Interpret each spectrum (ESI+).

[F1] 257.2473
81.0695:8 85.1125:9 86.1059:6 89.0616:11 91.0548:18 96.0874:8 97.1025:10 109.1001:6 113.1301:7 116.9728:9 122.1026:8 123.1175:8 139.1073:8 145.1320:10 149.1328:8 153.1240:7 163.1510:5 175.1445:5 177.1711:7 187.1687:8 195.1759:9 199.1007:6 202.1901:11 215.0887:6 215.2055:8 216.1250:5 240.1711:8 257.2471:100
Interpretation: Best ion formula, uncertain: C16H33O2+. tR 467 s.

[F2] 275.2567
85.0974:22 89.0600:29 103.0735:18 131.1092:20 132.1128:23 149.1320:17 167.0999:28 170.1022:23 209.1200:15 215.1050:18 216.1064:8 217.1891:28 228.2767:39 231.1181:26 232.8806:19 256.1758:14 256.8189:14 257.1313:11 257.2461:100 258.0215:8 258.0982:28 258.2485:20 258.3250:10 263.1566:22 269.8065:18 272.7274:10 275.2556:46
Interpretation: Best ion formula, uncertain: C16H35O3+. A better scan would help confirm this. Some main peaks are unassigned, so the spectrum may be mixed. tR 470 s.

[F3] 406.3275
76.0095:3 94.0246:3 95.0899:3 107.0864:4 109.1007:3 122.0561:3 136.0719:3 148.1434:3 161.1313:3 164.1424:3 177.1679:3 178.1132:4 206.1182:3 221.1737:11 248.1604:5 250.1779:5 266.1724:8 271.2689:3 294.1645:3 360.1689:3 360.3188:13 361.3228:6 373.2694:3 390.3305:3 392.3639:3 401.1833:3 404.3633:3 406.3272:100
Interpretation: Best ion formula, uncertain: C23H45NNaO3+. Another ion of the same compound would help confirm this. tR 474 s.

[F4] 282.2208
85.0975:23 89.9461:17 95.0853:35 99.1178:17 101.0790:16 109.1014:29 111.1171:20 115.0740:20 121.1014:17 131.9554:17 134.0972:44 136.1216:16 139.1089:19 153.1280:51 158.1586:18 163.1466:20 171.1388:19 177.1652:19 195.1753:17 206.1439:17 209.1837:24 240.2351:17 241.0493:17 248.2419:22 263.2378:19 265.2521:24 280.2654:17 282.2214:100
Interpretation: By mass alone: 134.0972 C9H12N+, 121.1014 C9H13+, 111.1171 C8H15+, 109.1014 C8H13+, 99.1178 C7H15+. tR 474 s.

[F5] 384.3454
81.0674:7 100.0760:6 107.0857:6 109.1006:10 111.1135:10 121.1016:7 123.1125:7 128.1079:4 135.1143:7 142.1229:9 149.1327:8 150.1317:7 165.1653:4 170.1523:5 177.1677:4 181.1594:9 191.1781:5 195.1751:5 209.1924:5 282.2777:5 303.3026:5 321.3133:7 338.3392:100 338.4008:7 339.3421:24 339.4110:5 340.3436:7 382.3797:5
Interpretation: The ion is C23H46NO3+. A better scan would help confirm this. tR 478 s.

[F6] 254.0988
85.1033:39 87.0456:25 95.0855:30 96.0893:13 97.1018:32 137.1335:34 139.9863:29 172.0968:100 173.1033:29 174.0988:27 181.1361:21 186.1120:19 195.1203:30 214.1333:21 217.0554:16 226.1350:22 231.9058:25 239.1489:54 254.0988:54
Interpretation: By mass alone: 97.1018 C7H13+, 87.0456 C4H7O2+. tR 486 s.

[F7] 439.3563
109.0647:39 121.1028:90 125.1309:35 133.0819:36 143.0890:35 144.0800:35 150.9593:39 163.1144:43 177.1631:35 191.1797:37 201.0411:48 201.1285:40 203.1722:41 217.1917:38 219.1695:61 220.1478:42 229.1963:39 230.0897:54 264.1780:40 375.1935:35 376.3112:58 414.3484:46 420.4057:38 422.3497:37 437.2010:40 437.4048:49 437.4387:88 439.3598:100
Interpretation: Best ion formula, uncertain: C30H47O2+. This spectrum alone may not be enough to confirm it. Some main peaks are unassigned, so the spectrum may be mixed. tR 490 s.

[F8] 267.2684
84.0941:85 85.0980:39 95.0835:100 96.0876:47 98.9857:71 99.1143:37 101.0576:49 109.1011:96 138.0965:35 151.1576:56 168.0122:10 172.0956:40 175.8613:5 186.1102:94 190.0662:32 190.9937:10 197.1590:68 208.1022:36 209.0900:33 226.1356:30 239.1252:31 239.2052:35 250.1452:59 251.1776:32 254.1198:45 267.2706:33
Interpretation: Best ion formula, uncertain: C18H35O+. A better scan would help confirm this. Some main peaks are unassigned, so the spectrum may be mixed. tR 508 s.

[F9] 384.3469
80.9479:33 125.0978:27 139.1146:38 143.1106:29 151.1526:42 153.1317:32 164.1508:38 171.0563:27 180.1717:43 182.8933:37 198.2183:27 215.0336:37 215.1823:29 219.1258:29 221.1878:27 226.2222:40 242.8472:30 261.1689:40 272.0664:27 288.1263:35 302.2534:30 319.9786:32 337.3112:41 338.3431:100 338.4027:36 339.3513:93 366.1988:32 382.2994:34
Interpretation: Best ion formula, uncertain: C23H46NO3+. Some main peaks are unassigned, so the spectrum may be mixed. tR 514 s.

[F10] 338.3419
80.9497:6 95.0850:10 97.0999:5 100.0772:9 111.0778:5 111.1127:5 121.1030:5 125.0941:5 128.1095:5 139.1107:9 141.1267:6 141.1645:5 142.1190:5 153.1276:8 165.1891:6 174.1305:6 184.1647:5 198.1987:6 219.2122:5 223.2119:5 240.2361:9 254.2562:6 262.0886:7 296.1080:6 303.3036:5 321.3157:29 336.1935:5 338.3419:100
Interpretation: Probably FA 22:1 amide, C22H43NO, as [M+H]+. tR 516 s.

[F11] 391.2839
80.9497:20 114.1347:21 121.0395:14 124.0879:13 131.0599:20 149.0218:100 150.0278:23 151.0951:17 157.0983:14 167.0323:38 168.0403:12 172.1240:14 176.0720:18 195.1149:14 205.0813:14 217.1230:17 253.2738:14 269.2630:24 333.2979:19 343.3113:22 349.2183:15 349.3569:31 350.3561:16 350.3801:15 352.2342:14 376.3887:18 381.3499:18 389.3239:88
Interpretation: The ion is C24H39O4+. A better scan would help confirm this. Some main peaks are unassigned, so the spectrum may be mixed. tR 519 s.

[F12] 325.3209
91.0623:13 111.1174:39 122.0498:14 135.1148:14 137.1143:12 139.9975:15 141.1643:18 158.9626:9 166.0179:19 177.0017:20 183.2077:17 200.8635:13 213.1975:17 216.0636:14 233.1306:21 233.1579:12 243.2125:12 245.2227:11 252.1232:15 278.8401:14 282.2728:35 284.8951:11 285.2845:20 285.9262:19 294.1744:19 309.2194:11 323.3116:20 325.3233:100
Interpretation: By mass alone: 141.1643 C10H21+, 111.1174 C8H15+. tR 526 s.

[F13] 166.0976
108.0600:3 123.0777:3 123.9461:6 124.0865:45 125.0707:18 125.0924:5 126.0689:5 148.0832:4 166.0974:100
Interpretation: Best ion formula, uncertain: C8H12N3O+. A better scan would help confirm this. tR 527 s.
Peak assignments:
124.0865 C6H10N3+ (C2H2O lost)
125.0707 C6H9N2O+ (C2H3N lost)
166.0974 C8H12N3O+ precursor

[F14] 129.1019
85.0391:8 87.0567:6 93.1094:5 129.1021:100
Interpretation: Likely formula C6H12N2O ([M+H]+, ion C6H13N2O+). tR 531 s.
Peak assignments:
85.0391 C3H5N2O+ (C3H8 lost)
87.0567 C3H7N2O+ (C3H6 lost)
129.1021 C6H13N2O+ precursor

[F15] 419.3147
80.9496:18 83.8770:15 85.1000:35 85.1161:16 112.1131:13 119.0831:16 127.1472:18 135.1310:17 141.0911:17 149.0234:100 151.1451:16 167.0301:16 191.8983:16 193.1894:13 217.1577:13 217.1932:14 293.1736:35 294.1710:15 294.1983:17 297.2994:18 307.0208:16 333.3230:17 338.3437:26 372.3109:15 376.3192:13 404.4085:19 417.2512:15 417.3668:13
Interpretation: Best ion formula, uncertain: C26H43O4+. Some main peaks are unassigned, so the spectrum may be mixed. tR 538 s.

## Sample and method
Source: Homo sapiens
Acquired on: maXis
Preparation in this study: Skin swabs extracted; C18 reversed-phase LC-MS/MS, positive mode, maXis qTOF.
Material: skin swab
Method: C18 reversed-phase, positive mode, maXis
Title: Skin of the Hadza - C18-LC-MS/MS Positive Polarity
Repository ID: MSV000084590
